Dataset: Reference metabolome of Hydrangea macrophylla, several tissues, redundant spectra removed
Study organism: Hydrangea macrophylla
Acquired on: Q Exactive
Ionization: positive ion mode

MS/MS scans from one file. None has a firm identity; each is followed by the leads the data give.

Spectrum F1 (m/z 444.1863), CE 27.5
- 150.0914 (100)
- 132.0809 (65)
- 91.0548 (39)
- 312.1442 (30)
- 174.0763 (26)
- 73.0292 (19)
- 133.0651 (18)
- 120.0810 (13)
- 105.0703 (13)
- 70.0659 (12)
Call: Tentative composition C20H30NO10+. Confidence 0.83.
Peaks: 73.0292: C3H5O2+ | 91.0548: C7H7+ | 105.0703: C8H9+ | 133.0651: C9H9O+ | 150.0914: C9H12NO+ | 174.0763: C7H12NO4+ | 312.1442: C15H22NO6+

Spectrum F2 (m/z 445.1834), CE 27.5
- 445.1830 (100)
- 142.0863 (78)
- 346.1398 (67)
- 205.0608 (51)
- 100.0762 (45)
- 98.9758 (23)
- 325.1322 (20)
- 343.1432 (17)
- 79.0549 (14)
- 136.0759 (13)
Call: Low-mass fragments fit 142.0863 C7H12NO2+, 136.0759 C8H10NO+, 100.0762 C5H10NO+, 79.0549 C6H7+.

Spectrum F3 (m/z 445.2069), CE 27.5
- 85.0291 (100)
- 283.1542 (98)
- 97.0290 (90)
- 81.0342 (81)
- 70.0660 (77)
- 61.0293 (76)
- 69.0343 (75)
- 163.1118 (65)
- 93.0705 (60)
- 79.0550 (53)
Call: Neutral losses: C6H10O5 to 283.1542. Low-mass fragments fit 163.1118 C11H15O+, 97.0290 C5H5O2+, 93.0705 C7H9+, 85.0291 C4H5O2+.

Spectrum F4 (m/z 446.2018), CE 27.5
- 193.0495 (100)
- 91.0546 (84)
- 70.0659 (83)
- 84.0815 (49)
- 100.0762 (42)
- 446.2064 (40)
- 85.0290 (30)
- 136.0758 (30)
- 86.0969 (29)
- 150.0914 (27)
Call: Tentative composition C20H32NO10+. Confidence 0.61.
Peaks: 70.0659: C4H8N+ | 84.0815: C5H10N+ | 85.0290: C4H5O2+ | 86.0969: C5H12N+ | 91.0546: C7H7+ | 100.0762: C5H10NO+ | 136.0758: C8H10NO+ | 150.0914: C9H12NO+ | 193.0495: C10H9O4+ | 446.2064: C20H32NO10+ precursor

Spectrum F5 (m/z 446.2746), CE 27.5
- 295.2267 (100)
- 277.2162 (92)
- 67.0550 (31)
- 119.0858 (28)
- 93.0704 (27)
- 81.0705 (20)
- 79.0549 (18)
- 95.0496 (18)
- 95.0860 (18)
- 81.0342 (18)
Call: Likely formula C22H36O8 ([M+NH4]+, ion C22H40NO8+). Confidence 0.78.
Peaks: 67.0550: C5H7+ | 79.0549: C6H7+ | 81.0342: C5H5O+ | 81.0705: C6H9+ | 93.0704: C7H9+ | 95.0496: C6H7O+ | 95.0860: C7H11+ | 119.0858: C9H11+ | 277.2162: C18H29O2+ | 295.2267: C18H31O3+

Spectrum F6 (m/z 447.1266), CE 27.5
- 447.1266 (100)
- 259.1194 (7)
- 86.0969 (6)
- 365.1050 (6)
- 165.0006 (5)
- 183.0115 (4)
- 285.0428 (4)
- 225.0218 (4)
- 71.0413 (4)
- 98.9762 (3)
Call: Low-mass fragments fit 86.0969 C5H12N+.

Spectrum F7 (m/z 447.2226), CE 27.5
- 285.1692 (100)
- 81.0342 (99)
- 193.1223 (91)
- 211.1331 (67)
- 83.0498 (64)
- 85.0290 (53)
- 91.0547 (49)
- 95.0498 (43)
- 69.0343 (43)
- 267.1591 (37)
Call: Neutral losses: C6H12O6 to 267.1591. Low-mass fragments fit 95.0498 C6H7O+, 91.0547 C7H7+, 85.0290 C4H5O2+, 83.0498 C5H7O+, 81.0342 C5H5O+.

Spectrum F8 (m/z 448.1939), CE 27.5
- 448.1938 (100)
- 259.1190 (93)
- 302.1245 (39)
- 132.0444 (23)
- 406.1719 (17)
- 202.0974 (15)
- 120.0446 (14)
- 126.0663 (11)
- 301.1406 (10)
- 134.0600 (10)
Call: Tentatively NC1=NC2NCC(CNc3ccc(C(=O)NC(CCC(=O)O)C(=O)O)cc3)NC2C(=O)N1 (C19H25N7O6, [M+H]+). Likely class: Carboxylic acids and derivatives. Confidence 0.58.
Peaks: 120.0446: C7H6NO+ | 126.0663: C5H8N3O+ | 132.0444: C8H6NO+ | 134.0600: C8H8NO+ | 202.0974: C11H12N3O+ | 302.1245: C14H16N5O3+ | 406.1719: C18H24N5O6+ | 448.1938: C19H26N7O6+ precursor
Candidates for C19H25N7O6 [M+H]+, with the chance of each: NC1=NC2NCC(CNc3ccc(C(=O)NC(CCC(=O)O)C(=O)O)cc3)NC2C(=O)N1, p=58% | not listed, p=42%

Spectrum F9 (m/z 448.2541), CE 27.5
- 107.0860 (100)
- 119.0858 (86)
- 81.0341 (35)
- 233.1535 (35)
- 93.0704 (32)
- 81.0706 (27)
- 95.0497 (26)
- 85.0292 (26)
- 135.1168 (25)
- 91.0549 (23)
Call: Tentative composition C21H38NO9+. Confidence 0.59.
Peaks: 81.0341: C5H5O+ | 81.0706: C6H9+ | 85.0292: C4H5O2+ | 91.0549: C7H7+ | 93.0704: C7H9+ | 95.0497: C6H7O+ | 107.0860: C8H11+ | 119.0858: C9H11+ | 135.1168: C10H15+ | 233.1535: C15H21O2+

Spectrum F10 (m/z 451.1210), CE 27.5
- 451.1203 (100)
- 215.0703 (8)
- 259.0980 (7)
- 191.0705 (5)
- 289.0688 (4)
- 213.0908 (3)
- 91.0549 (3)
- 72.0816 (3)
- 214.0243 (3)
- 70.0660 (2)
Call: Neutral losses: C6H10O5 to 289.0688. Low-mass fragments fit 91.0549 C7H7+.

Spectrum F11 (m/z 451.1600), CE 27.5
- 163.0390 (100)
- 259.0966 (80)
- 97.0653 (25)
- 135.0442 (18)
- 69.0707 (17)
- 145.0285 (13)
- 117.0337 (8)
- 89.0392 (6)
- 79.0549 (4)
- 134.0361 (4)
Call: Likely formula C22H26O10 ([M+H]+, ion C22H27O10+). Likely class: Organooxygen compounds. Confidence 0.71.
Peaks: 69.0707: C5H9+ | 89.0392: C7H5+ | 97.0653: C6H9O+ | 117.0337: C8H5O+ | 135.0442: C8H7O2+ | 145.0285: C9H5O2+ | 163.0390: C9H7O3+ | 259.0966: C15H15O4+

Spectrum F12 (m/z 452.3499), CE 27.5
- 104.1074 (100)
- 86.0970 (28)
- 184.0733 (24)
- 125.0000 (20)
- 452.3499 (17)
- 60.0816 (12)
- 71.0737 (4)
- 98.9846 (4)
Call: Tentatively 8-decoxyoctyl 2-(trimethylazaniumyl)ethyl phosphate, CCCCCCCCCCOCCCCCCCCOP(=O)([O-])OCC[N+](C)(C)C or a related isomer (C23H50NO5P, [M+H]+). Confidence 0.50.
Peaks: 60.0816: C3H10N+ | 86.0970: C5H12N+ | 104.1074: C5H14NO+ | 125.0000: C2H6O4P+ | 184.0733: C5H15NO4P+ | 452.3499: C23H51NO5P+ precursor

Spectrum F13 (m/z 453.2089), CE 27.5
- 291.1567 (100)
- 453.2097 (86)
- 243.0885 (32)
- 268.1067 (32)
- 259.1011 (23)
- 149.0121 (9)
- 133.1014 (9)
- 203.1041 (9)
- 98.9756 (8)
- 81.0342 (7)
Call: Tentative composition C21H34NaO9+. Confidence 0.80.
Peaks: 81.0342: C5H5O+ | 133.1014: C10H13+ | 203.1041: C11H16NaO2+ | 291.1567: C15H24NaO4+ | 453.2097: C21H34NaO9+ precursor

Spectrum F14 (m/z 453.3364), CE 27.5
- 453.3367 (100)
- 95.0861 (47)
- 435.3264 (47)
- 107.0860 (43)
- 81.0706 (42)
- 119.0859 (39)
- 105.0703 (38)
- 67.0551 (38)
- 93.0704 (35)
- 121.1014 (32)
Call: Tentative composition C30H45O3+. The call may need more than this one scan. Confidence 0.60.
Peaks: 67.0551: C5H7+ | 81.0706: C6H9+ | 93.0704: C7H9+ | 95.0861: C7H11+ | 105.0703: C8H9+ | 107.0860: C8H11+ | 119.0859: C9H11+ | 121.1014: C9H13+ | 435.3264: C30H43O2+ | 453.3367: C30H45O3+ precursor

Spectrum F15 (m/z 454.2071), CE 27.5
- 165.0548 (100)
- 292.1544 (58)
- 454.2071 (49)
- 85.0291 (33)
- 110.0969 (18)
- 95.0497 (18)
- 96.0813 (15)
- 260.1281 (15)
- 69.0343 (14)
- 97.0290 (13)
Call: Tentative composition C22H32NO9+. Confidence 0.78.
Peaks: 69.0343: C4H5O+ | 85.0291: C4H5O2+ | 95.0497: C6H7O+ | 96.0813: C6H10N+ | 97.0290: C5H5O2+ | 110.0969: C7H12N+ | 165.0548: C9H9O3+ | 260.1281: C15H18NO3+ | 292.1544: C16H22NO4+ | 454.2071: C22H32NO9+ precursor
